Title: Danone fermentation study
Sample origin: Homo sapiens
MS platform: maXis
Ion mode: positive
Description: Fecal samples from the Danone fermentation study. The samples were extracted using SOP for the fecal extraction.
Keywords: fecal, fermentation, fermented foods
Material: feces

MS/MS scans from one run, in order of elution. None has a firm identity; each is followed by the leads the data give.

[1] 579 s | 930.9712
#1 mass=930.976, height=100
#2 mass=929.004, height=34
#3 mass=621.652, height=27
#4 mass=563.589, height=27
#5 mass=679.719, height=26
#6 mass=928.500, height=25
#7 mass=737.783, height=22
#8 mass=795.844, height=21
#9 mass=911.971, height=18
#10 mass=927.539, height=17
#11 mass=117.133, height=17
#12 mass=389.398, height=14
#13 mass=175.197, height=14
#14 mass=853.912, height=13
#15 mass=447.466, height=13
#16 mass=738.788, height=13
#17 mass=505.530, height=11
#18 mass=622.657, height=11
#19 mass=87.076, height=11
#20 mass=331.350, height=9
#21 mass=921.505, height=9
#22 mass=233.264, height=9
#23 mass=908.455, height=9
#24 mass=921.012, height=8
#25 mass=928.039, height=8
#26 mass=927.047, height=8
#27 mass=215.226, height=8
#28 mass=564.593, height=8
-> No confident formula. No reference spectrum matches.

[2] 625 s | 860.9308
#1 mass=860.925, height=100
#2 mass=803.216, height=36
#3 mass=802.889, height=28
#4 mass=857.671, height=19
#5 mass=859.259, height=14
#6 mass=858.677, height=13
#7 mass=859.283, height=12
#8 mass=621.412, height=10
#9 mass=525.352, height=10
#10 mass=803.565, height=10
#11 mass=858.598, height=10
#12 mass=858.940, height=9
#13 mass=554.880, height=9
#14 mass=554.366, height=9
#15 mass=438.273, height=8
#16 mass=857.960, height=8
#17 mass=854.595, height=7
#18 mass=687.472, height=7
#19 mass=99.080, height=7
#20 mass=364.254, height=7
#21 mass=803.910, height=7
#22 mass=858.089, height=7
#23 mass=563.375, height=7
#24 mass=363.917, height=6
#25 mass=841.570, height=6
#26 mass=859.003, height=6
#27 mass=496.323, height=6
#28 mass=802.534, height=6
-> Small ions: 99.080 C6H11O+. No confident formula. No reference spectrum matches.

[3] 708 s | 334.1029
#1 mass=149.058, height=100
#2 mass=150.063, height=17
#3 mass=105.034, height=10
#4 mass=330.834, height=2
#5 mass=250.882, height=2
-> Tentative formulas, best first: C15H16N3O6+ (52% of fragment height). Top candidate: [M+H]+ of C15H15N3O6. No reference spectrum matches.

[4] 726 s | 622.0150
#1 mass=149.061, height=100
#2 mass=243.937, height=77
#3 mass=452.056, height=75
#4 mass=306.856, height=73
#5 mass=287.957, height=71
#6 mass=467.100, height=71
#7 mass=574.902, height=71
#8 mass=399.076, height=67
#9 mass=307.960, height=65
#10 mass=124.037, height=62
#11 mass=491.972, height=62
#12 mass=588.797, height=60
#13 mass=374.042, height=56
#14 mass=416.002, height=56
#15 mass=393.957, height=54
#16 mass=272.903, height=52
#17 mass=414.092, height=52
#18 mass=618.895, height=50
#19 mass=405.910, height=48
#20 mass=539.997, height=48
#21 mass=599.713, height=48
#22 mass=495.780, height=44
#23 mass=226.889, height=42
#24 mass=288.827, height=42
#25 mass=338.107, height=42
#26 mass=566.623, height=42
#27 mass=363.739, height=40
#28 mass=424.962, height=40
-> Reads as inorganic or metal-containing ion.

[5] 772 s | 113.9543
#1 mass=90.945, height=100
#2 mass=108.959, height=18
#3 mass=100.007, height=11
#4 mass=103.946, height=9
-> Reads as inorganic or metal-containing ion. This scan alone may not settle the call.
